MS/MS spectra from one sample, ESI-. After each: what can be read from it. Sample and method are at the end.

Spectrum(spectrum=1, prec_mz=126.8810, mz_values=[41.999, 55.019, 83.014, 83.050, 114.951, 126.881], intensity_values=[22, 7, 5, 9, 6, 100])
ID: Not annotated. The spectrum may be mixed. Elutes at 0.4 min. CE 30.

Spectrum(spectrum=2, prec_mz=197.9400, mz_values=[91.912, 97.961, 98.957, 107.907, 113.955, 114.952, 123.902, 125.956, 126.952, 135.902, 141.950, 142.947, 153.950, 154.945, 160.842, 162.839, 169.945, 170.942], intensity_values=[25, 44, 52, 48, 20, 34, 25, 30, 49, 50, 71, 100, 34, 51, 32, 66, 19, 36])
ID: Likely inorganic or metal-containing ion. (p = 0.65) The spectrum may be mixed. Elutes at 0.4 min. CE 30.

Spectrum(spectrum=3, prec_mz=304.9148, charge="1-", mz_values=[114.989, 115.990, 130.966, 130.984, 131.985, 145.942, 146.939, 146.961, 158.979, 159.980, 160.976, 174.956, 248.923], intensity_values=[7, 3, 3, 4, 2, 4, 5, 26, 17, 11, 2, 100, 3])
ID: Likely inorganic or metal-containing ion. (p = 0.80). Elutes at 0.5 min. CE 30.

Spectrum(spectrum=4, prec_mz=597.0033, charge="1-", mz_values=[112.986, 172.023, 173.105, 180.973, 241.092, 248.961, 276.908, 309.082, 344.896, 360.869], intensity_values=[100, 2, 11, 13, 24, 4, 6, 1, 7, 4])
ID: Likely inorganic or metal-containing ion. (p = 0.65). Elutes at 0.6 min. CE 30.

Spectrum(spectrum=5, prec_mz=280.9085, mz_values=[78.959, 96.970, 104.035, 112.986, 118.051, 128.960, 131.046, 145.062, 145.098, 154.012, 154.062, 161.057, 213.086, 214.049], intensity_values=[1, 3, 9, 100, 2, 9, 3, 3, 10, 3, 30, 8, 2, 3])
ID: Likely salt cluster ion: C4H2O6F3K2-. (p = 0.94). Elutes at 0.6 min. CE 30.

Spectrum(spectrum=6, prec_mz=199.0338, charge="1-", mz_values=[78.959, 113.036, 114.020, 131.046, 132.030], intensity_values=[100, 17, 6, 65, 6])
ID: Fragments with one fitting formula: 114.020 C4H4NO3-, 113.036 C4H5N2O2-. Elutes at 0.6 min. CE 30.

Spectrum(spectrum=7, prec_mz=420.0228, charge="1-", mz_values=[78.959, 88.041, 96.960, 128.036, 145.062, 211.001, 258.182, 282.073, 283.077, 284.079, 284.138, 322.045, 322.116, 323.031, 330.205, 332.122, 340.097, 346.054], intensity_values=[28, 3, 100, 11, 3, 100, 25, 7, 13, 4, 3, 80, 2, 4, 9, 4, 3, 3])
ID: Losses from the precursor: H3PO4 to 322.045. Fragments with one fitting formula: 128.036 C5H6NO3-. Elutes at 0.7 min. CE 30.

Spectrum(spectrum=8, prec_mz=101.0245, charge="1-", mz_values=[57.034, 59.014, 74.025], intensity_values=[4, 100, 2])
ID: Composition C4H5O3-; not identified further. (p = 1.00). Elutes at 0.9 min. CE 30.
Fragment ions: 59.014 = C2H3O2-

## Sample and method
Species: Lacticaseibacillus casei
Mass spectrometer: Thermo Orbitrap Exploris 120
Method: negative ion mode, reversed phase
Genotype: evolved strain
Dose: 1.5 mM
Treatment: hydrogen peroxide oxidative stress
Medium: MRS
Material: bacterial cells
Time: 2 hours
Title: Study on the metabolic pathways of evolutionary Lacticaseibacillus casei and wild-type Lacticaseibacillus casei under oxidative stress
